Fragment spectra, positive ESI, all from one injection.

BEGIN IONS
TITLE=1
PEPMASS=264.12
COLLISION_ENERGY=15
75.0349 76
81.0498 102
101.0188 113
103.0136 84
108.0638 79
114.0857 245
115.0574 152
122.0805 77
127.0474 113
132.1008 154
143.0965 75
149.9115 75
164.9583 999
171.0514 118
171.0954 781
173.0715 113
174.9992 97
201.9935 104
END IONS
Unassigned. RT = 1.4 min

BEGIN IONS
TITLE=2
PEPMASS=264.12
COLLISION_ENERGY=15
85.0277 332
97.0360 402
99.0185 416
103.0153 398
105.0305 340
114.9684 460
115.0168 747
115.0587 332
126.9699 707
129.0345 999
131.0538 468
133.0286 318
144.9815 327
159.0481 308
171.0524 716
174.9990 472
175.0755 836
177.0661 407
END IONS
No confident match or formula. RT = 1.7 min

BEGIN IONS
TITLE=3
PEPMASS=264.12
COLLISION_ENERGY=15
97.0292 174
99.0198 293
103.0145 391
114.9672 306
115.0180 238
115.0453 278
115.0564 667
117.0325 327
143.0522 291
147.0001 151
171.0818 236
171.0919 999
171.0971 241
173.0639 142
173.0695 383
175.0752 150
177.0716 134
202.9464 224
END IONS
No annotation. RT = 1.7 min

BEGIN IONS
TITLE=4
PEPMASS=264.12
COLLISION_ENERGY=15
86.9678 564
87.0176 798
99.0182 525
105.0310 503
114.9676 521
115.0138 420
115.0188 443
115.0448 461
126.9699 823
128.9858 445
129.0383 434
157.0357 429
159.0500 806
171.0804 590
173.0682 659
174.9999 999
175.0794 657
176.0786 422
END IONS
Unknown. RT = 1.8 min

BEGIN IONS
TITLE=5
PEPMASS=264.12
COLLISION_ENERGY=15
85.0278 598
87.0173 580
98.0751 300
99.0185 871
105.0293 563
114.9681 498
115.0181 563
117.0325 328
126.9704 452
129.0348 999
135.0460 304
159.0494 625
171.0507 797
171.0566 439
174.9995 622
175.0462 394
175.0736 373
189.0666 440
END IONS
Unassigned. RT = 1.9 min

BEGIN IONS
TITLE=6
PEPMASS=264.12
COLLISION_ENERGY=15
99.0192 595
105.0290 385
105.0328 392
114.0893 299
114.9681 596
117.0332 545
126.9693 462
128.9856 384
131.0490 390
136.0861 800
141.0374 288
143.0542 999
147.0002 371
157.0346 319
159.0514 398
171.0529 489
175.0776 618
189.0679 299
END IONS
No annotation. RT = 1.9 min

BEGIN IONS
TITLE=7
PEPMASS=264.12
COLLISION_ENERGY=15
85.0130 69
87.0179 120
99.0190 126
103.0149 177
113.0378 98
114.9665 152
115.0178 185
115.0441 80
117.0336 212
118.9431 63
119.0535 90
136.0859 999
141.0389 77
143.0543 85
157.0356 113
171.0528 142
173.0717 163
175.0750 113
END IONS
Unknown. RT = 2.0 min

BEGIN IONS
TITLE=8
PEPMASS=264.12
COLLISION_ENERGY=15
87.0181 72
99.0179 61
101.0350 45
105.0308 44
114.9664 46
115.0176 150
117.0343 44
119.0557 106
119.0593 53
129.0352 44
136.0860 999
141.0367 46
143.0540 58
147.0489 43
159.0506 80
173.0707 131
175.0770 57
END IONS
Unassigned. RT = 2.0 min

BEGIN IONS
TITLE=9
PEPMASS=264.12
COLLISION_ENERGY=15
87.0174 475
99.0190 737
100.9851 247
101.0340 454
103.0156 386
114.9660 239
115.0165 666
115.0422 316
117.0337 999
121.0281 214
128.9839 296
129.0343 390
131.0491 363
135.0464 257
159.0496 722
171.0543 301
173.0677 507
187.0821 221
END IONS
No confident match or formula. RT = 2.2 min

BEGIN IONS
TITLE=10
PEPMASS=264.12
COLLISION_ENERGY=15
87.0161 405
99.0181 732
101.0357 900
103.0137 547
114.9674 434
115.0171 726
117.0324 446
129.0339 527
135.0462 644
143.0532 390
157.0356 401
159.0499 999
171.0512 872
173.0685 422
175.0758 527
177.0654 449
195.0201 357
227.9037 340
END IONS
Unassigned. RT = 2.3 min

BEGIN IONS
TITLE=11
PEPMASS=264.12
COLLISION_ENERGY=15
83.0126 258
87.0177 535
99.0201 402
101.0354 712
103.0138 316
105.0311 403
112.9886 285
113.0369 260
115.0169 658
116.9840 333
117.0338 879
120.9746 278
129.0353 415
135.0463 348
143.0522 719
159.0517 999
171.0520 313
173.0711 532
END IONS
Unassigned. RT = 2.3 min

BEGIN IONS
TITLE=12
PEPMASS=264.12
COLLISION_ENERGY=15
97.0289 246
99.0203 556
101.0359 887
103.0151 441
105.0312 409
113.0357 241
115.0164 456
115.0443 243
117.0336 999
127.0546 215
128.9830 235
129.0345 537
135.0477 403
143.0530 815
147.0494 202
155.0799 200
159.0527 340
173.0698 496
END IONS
No confident match or formula. RT = 2.4 min

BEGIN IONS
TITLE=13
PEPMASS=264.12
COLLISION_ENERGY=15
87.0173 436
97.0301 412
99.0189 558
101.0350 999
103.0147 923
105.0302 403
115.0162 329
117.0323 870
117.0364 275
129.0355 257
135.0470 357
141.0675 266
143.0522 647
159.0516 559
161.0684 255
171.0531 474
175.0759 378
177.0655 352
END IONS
Not annotated. RT = 2.4 min

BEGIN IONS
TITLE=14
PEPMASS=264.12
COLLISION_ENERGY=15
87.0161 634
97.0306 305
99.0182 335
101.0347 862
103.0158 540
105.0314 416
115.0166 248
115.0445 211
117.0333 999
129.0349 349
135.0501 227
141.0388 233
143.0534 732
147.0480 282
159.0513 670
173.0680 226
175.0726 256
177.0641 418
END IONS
Not annotated. RT = 2.6 min

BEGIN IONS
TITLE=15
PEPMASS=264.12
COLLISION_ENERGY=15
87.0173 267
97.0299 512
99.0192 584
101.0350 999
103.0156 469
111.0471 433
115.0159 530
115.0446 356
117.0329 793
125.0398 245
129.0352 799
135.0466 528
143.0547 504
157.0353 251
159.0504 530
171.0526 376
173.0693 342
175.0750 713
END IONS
Unassigned. RT = 2.6 min

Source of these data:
MS platform: Waters SYNAPT G2-S
